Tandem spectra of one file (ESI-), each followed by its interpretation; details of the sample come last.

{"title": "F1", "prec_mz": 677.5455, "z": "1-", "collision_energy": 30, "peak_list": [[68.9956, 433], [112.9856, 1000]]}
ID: Reads as inorganic or metal-containing ion. (p = 0.65). RT 1274 s.

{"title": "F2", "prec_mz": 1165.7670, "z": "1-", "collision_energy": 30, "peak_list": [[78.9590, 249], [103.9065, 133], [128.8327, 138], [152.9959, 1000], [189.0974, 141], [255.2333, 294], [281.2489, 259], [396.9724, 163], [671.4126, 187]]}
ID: Likely formula C61H116O16P2 ([M-H]-, ion C61H115O16P2-). Class: Glycerophospholipids. This scan alone may not settle the call. (p = 0.86). RT 1278 s.
Candidates for C61H116O16P2 [M-H]-, with the chance of each: CCCCCCCCC=CCCCCCCCC(=O)OCC(O)COP(=O)(O)OCC(O)COP(=O)(O)OCC(COC(=O)CCCCCCCCCCCCCCC)OC(=O)CCCCCCCC=CCCCCCCCC, p=0.07; CCCCCCCCC=CCCCCCCCC(=O)OCC(O)COP(=O)(O)OCC(O)COP(=O)(O)OCC(COC(=O)CCCCCCCC=CCCCCCCCC)OC(=O)CCCCCCCCCCCCCCC, p=0.04; not listed, p=0.89
Fragment ions: 78.9590: O3P-; 152.9959: C3H6O5P-; 255.2333: C16H31O2-; 281.2489: C18H33O2-; 396.9724: C11H11O12P2-; 671.4126: C32H64O12P-

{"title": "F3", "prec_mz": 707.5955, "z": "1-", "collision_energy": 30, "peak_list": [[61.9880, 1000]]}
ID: Candidate ion formulas, none certain: C42H79N2O6-, score 0.21. RT 1286 s.

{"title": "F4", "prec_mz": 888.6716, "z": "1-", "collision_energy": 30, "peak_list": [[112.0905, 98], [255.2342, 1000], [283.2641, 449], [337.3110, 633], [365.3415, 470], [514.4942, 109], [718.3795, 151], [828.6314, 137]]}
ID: Ion formula C49H95NO10P-; adduct and structure open. (p = 0.93). RT 1290 s.
Fragment ions: 283.2641: C18H35O2-; 337.3110: C22H41O2-; 365.3415: C24H45O2-

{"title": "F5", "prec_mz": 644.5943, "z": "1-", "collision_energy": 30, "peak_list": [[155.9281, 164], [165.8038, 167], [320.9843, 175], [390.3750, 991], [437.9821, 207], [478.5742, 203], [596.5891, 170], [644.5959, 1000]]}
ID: Reads as inorganic or metal-containing ion. (p = 0.65). RT 1291 s.

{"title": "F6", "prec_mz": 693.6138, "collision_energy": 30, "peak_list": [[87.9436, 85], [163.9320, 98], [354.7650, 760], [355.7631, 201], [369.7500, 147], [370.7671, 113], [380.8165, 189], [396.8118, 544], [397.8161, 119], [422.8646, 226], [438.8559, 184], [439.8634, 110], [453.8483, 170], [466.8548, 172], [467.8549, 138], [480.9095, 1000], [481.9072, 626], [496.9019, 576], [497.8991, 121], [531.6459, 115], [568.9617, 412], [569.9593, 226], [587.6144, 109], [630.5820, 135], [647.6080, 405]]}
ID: Reads as inorganic or metal-containing ion. (p = 0.80) The spectrum may be mixed. RT 1292 s.

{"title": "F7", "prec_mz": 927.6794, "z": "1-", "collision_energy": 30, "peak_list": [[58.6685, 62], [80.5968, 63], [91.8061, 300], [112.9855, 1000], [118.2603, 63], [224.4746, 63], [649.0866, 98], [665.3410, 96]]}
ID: Ion formula C49H97N2NaO10P-; adduct and structure open. This ion alone may not settle the call. (p = 0.96). RT 1296 s.
Fragment ions: 112.9855: C2H2NaO4-

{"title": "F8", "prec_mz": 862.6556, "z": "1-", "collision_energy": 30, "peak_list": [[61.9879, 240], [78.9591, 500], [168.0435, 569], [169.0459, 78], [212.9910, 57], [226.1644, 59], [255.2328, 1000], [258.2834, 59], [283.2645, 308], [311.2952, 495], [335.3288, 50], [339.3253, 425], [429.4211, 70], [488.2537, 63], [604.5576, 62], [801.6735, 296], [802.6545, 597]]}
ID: Tentative composition C47H93NO10P-. Class: Glycerophospholipids. (p = 0.76). RT 1296 s.
Fragment ions: 78.9591: O3P-; 168.0435: C4H11NO4P-; 255.2328: C16H31O2-; 283.2645: C18H35O2-; 311.2952: C20H39O2-

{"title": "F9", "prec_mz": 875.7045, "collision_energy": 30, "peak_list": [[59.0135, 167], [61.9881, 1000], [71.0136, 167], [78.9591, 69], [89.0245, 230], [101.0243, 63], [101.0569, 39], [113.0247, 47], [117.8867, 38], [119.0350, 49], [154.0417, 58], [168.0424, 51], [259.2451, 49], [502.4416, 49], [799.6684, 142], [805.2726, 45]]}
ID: Ion formula C49H96NO11-; adduct and structure open. The selected precursor is its M+1 isotope peak. (p = 0.92). RT 1299 s.

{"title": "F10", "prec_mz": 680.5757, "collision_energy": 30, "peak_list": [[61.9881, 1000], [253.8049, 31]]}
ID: Unassigned. RT 1301 s.

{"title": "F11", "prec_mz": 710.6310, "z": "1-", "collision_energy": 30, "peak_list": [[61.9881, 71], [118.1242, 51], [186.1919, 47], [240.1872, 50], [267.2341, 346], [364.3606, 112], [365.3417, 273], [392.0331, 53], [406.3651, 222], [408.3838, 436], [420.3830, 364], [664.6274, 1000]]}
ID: Ion formula C43H84NO6-; adduct and structure open. RT 1306 s.

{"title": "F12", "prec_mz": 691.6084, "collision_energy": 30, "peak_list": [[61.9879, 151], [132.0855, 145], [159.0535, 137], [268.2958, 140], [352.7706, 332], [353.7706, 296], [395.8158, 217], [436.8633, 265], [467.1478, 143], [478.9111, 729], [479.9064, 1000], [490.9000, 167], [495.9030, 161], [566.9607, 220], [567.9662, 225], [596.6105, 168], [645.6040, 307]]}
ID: Ion formula C43H80NO5-; adduct and structure open. The selected precursor is its M+1 isotope peak. The spectrum may be mixed. RT 1308 s.

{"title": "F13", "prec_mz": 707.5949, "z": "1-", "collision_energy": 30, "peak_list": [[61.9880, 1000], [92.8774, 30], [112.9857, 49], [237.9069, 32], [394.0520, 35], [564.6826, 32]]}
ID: Candidate ion formulas, none certain: C42H79N2O6-, score 0.39. RT 1309 s.

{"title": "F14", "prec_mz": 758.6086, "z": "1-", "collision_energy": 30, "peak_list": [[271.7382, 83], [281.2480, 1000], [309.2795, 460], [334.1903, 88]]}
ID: Tentative composition C43H85NO7P-. (p = 0.53). RT 1312 s.
Fragment ions: 281.2480: C18H33O2-; 309.2795: C20H37O2-

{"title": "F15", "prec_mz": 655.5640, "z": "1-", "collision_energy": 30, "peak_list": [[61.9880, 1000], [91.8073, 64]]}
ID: Tentative composition C38H75N2O6-. This ion alone may not settle the call. (p = 0.85). RT 1312 s.

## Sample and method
Instrument: Thermo Q Exactive Orbitrap
Run type: pooled QC
Method: negative mode
Sample: chromatography: Reversed phase; Imtakt Cadenza CD-C18 (150 x 2.1mm, 3um); material: Heart; treatment: High Fat Diet; sample source: Heart
Study: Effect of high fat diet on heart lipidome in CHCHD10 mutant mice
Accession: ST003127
